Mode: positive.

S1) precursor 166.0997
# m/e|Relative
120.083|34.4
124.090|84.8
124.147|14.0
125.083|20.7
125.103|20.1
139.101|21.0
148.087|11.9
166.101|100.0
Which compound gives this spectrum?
Likely formula C8H11N3O ([M+H]+, ion C8H12N3O+). Much of the strong signal is not assigned to this ion. RT = 575 s

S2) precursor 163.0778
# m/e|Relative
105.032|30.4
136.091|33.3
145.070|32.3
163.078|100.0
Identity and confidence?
Tentative composition C10H11O2+. May be an in-source fragment. RT = 581 s

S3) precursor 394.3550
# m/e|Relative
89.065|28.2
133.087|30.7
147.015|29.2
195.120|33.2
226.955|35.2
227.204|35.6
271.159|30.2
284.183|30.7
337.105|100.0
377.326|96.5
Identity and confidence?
Tentative composition C21H48NO5+. This spectrum alone may not be enough to confirm it. Much of the strong signal is not assigned to this ion. RT = 584 s

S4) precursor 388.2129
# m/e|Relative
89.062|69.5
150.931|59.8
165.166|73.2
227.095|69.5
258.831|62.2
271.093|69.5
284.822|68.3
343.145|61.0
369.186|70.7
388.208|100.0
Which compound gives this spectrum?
Fragments with one fitting formula: 165.166 C12H21+, 89.062 C4H9O2+. No confident formula. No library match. RT = 588 s

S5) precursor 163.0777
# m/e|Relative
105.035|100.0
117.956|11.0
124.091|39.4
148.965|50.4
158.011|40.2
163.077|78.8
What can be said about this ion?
Tentative composition C10H11O2+. May be an in-source fragment. RT = 589 s

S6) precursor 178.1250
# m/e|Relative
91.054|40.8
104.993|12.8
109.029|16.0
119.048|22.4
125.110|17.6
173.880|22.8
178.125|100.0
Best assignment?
Ion formula C11H16NO+; adduct and structure open. This scan alone may not settle the call. RT = 595 s

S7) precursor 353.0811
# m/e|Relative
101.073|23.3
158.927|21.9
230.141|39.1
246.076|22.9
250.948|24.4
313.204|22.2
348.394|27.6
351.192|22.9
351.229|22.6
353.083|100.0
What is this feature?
Tentative composition C18H18KO5+. This ion alone may not settle the call. Much of the strong signal is not assigned to this ion. RT = 599 s

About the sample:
Sample origin: Homo sapiens
Acquired on: maXis
Preparation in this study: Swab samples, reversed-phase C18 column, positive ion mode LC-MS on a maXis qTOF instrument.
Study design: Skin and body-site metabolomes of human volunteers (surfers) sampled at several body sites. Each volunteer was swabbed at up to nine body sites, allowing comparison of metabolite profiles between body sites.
Method: C18 column, positive mode, maXis
Material: swab, eye
Study: Surferbiome Morocco
